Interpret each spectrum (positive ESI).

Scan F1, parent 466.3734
81.0711 72 C6H9+
83.0866 77 C6H11+
85.0770 97
85.1026 198
89.0603 999
95.0869 165
97.1023 70 C7H13+
109.1022 85 C8H13+
110.0725 62
111.1180 69 C8H15+
123.1181 95
133.0861 665
135.1182 76 C10H15+
177.1142 97
177.1297 75
193.1239 78 C12H17O2+
239.1483 332
421.3606 188
Call: C24H52NO7+; most likely C24H48O7 as [M+NH4]+. No structure assigned. This scan alone may not settle the call. Estimated probability 0.89. RT 5.8 min.

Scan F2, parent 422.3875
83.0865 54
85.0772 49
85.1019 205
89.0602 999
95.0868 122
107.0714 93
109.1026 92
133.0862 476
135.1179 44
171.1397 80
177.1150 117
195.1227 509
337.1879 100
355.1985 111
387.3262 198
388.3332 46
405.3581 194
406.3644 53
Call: Low-mass fragments fit 107.0714 C4H11O3+, 89.0602 C4H9O2+, 85.1019 C6H13+, 83.0865 C6H11+. Possible markers: 89.0602 (polyethylene glycol unit). RT 5.9 min.

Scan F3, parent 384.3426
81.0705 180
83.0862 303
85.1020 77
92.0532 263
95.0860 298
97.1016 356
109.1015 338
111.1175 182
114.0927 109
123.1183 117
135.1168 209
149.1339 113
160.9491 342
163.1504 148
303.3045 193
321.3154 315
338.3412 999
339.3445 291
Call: Low-mass fragments fit 135.1168 C10H15+, 111.1175 C8H15+, 109.1015 C8H13+, 97.1016 C7H13+, 95.0860 C7H11+, 85.1020 C6H13+, 83.0862 C6H11+, 81.0705 C6H9+. RT 6.0 min.

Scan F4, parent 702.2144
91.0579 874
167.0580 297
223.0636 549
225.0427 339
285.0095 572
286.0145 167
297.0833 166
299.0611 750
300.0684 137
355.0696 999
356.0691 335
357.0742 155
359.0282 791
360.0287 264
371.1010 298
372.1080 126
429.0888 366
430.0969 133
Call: Likely siloxane background ion. Estimated probability 0.95. RT 6.1 min.

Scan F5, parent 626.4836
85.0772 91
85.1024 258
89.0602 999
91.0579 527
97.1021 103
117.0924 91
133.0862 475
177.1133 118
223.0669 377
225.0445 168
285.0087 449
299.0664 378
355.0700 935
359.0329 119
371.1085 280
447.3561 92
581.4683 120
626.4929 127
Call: Likely siloxane background ion. Estimated probability 0.95. RT 6.0 min.

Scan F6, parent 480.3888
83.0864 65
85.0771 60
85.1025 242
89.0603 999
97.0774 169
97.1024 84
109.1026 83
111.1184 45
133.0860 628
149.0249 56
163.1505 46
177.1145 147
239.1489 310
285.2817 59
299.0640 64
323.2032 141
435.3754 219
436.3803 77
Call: Formula candidates: C25H54NO7+, score 0.52. If right, neutral C25H50O7, [M+NH4]+. If C25H54NO7+: main product ions: 239.1489 C10H23O6+, 97.1024 C7H13+, 83.0864 C6H11+. RT 5.9 min.

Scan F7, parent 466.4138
81.0709 38
83.0866 40 C6H11+
85.0771 102
85.1018 183 C6H13+
87.0452 31
89.0603 999
95.0869 105
109.1020 41 C8H13+
109.9303 26
111.1179 47 C8H15+
133.0861 508
134.0903 32
177.1132 82
179.8131 32
212.8222 28
239.1487 246 C10H23O6+
336.6680 28
449.3915 172
Call: [M+NH4]+ of C25H52O6; a weak lead is CCCCCCCCCCCCCCCOCCOCCOCCOCCOCCO or something close to it. Estimated probability 0.52. RT 5.9 min.
Candidates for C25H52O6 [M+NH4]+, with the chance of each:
0.52 CCCCCCCCCCCCCCCOCCOCCOCCOCCOCCO
0.48 not listed

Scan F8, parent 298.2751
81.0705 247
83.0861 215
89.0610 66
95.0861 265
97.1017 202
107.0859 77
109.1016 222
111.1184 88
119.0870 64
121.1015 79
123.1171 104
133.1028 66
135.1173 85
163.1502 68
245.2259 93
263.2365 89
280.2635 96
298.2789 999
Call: Formula candidates: C18H36NO2+, score 0.83. If right, neutral C18H35NO2, [M+H]+. If C18H36NO2+: fragment formulas: 280.2635 C18H34NO+, 263.2365 C18H31O+, 245.2259 C18H29+, 135.1173 C10H15+, 121.1015 C9H13+, 109.1016 C8H13+, 107.0859 C8H11+, 97.1017 C7H13+, 95.0861 C7H11+, 83.0861 C6H11+, 81.0705 C6H9+. RT 5.8 min.

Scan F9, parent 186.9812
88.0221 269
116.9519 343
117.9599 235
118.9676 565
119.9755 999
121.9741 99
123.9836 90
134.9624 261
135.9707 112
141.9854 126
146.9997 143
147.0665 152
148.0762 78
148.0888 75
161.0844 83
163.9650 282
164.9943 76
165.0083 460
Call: Likely inorganic or metal-containing ion. This scan alone may not settle the call. Estimated probability 0.78. RT 6.2 min.

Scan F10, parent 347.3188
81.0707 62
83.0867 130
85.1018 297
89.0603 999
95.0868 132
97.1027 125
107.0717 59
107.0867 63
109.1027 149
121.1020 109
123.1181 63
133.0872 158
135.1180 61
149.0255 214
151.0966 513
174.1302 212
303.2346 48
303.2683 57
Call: Low-mass fragments fit 135.1180 C10H15+, 133.0872 C6H13O3+, 121.1020 C9H13+, 107.0867 C8H11+, 89.0603 C4H9O2+, 85.1018 C6H13+, 81.0707 C6H9+. Possible markers: 133.0872 (polyethylene glycol unit), 89.0603 (polyethylene glycol unit). RT 5.8 min.

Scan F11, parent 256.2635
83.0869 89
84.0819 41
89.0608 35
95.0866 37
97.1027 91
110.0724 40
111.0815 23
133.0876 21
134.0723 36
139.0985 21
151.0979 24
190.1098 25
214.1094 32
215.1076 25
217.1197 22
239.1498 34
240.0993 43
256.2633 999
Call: Ion formula C16H34NO+; adduct and structure open. This scan alone may not settle the call. RT 6.0 min.

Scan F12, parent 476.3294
89.0611 25
133.0877 22
235.0517 284 C12H12O3P+
236.0548 41
291.1140 572 C16H20O3P+
292.1174 100
347.1769 999 C20H28O3P+
348.1803 242
349.1888 24
403.2402 420 C24H36O3P+ (loss of C4H11N)
404.2441 113
459.3030 181 C28H44O3P+ (loss of NH3)
460.3065 82
Call: [M+NH4]+ of C28H43O3P; best candidate, uncertain: bis(2,4-ditert-butylphenyl) hydrogen phosphite, CC(C)(C)c1ccc(OP(O)Oc2ccc(C(C)(C)C)cc2C(C)(C)C)c(C(C)(C)C)c1. Estimated probability 0.59. RT 6.1 min.
Candidates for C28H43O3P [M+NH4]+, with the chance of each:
0.59 bis(2,4-ditert-butylphenyl) hydrogen phosphite, CC(C)(C)c1ccc(OP(O)Oc2ccc(C(C)(C)C)cc2C(C)(C)C)c(C(C)(C)C)c1
0.41 not listed

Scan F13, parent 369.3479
81.0712 23
83.0869 30
85.0766 999 C4H9N2+
86.0808 51
95.0862 34
97.1019 30
101.0601 119 C5H9O2+
109.1027 29
111.0444 127 C6H7O2+
127.0405 34
129.0547 193
147.0652 201
353.3412 137
354.3461 30
Call: Best ion formula, uncertain: C22H45N2O2+. Estimated probability 0.62. RT 6.0 min.
Candidates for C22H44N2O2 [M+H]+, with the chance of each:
0.17 CCCCCCCCCCCCCCCCCC(=O)NCCCC(N)=O (in silico)
0.83 not listed

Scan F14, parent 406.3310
81.0710 57 C6H9+
87.0451 56 C4H7O2+
89.0610 231
95.0867 72 C7H11+
97.1022 52 C7H13+
109.1024 67 C8H13+
121.1025 52 C9H13+
123.1184 67
149.0246 69
195.1243 82
283.2634 390 C18H35O2+
323.1702 60
341.1808 53
343.1948 320
360.3231 778 C22H43NNaO+ (loss of CH2O2)
361.2081 87
361.3334 187
406.3284 999 precursor
Call: Best ion formula, uncertain: C23H45NNaO3+. This ion alone may not settle the call. Estimated probability 0.75. RT 5.9 min.

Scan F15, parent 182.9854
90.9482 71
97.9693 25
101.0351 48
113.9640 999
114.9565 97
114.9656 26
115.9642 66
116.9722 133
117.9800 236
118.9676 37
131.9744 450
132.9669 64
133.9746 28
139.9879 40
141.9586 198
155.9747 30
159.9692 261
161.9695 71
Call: Likely inorganic or metal-containing ion. Estimated probability 0.80. RT 6.1 min.

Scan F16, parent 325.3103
81.0705 686 C6H9+
83.0862 745 C6H11+
85.0661 230
85.1025 224
89.0610 255
95.0861 999 C7H11+
97.1017 749 C7H13+
99.0817 204 C6H11O+
109.1015 907 C8H13+
111.1170 418 C8H15+
121.1013 330 C9H13+
123.1184 626
137.1324 385 C10H17+
149.1342 238
151.1501 281
163.1504 220
284.2948 413
325.3148 786 precursor
Call: C21H41O2+; most likely C21H40O2 as [M+H]+. No structure assigned. Estimated probability 0.75. RT 5.8 min.

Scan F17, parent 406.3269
89.0602 48
95.0858 22
109.1016 24
133.0864 23
250.1776 25
283.2629 999 C18H35O2+
284.2663 249
360.3234 464 C22H43NNaO+ (loss of CH2O2)
361.3268 142
406.3290 590 precursor
Call: Best ion formula, uncertain: C23H45NNaO3+. This ion alone may not settle the call. Estimated probability 0.60. RT 5.8 min.

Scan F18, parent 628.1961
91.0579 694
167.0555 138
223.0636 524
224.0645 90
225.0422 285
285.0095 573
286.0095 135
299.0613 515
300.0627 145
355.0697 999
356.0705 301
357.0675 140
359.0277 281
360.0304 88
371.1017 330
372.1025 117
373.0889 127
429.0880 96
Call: Likely siloxane background ion. Estimated probability 0.95. RT 5.9 min.

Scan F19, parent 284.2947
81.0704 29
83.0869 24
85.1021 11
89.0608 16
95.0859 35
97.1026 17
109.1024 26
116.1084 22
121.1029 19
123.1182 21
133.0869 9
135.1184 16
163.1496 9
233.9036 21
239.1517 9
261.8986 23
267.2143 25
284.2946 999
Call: Ion formula C18H38NO+; adduct and structure open. RT 5.8 min.

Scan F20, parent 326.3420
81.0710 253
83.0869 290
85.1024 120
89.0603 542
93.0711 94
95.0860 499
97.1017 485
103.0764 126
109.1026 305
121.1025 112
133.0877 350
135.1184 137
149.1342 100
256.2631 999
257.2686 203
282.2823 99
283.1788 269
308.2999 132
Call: Low-mass fragments fit 103.0764 C5H11O2+, 97.1017 C7H13+, 95.0860 C7H11+, 89.0603 C4H9O2+. Possible markers: 89.0603 (polyethylene glycol unit). RT 6.1 min.

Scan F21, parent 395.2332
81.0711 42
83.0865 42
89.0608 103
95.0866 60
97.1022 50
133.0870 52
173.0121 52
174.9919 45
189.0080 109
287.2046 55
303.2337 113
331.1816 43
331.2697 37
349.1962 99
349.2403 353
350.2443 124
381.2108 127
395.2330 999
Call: Low-mass fragments fit 133.0870 C6H13O3+, 97.1022 C7H13+, 95.0866 C7H11+, 89.0608 C4H9O2+, 83.0865 C6H11+. Possible markers: 89.0608 (polyethylene glycol unit). RT 5.9 min.

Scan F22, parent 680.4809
327.0774 99 C18H16O4P+
383.1410 262 C22H24O4P+
384.1430 74
439.1457 24
439.2030 551 C26H32O4P+
440.2064 169
495.2657 999 C30H40O4P+
496.2691 371
497.2812 36
551.3282 488 C34H48O4P+
552.3321 196
553.3466 31
607.3911 477 C38H56O4P+ (loss of C4H11N)
608.3939 237
609.4111 30
663.4534 323 C42H64O4P+ (loss of NH3)
664.4568 180
665.4702 29
Call: Likely Tris(2,4-di-tert-butylphenyl)phosphate, CC(C)(C)c1ccc(OP(=O)(Oc2ccc(C(C)(C)C)cc2C(C)(C)C)Oc2ccc(C(C)(C)C)cc2C(C)(C)C)c(C(C)(C)C)c1 (C42H63O4P, [M+NH4]+). Estimated probability 0.86. RT 6.1 min.
Candidates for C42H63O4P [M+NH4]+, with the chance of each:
0.86 Tris(2,4-di-tert-butylphenyl)phosphate, CC(C)(C)c1ccc(OP(=O)(Oc2ccc(C(C)(C)C)cc2C(C)(C)C)Oc2ccc(C(C)(C)C)cc2C(C)(C)C)c(C(C)(C)C)c1
0.14 not listed

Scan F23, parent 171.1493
83.0862 74 C6H11+ (loss of C3H8N2O)
85.0773 36
89.0715 483 C3H9N2O+ (loss of C6H10)
90.9046 42
98.0729 38
100.1125 633 C6H14N+ (loss of C3H5NO)
111.0933 67
112.0773 45
112.0884 45
113.1090 37
124.0888 48
126.1043 76
128.1435 357 C8H18N+ (loss of HNCO)
130.0612 999
131.9316 49
149.9404 203
154.1358 55
171.1492 702 precursor
Call: Best ion formula, uncertain: C9H19N2O+. Estimated probability 0.64. RT 6.2 min.

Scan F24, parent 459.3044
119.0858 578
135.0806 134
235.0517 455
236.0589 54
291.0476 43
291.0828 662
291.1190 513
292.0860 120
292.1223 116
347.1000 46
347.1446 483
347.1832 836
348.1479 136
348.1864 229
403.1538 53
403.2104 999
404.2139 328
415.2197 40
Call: Best ion formula, uncertain: C28H44O3P+. This scan alone may not settle the call. Some main peaks are unassigned, so the spectrum may be mixed. RT 6.1 min.

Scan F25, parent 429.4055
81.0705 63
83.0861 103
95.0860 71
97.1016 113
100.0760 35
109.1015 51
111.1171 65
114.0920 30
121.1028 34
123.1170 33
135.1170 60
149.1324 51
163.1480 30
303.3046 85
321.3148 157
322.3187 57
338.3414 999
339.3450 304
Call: Low-mass fragments fit 149.1324 C11H17+, 135.1170 C10H15+, 111.1171 C8H15+, 109.1015 C8H13+, 97.1016 C7H13+, 95.0860 C7H11+, 83.0861 C6H11+, 81.0705 C6H9+. RT 5.9 min.

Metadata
Listed for the study as a whole: Homo sapiens, environmental samples
Acquired on: Orbitrap (Q-Exactive)
Study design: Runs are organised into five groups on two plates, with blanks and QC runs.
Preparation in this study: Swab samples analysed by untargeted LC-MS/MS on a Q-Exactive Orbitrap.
Sample: material: swab
Accession: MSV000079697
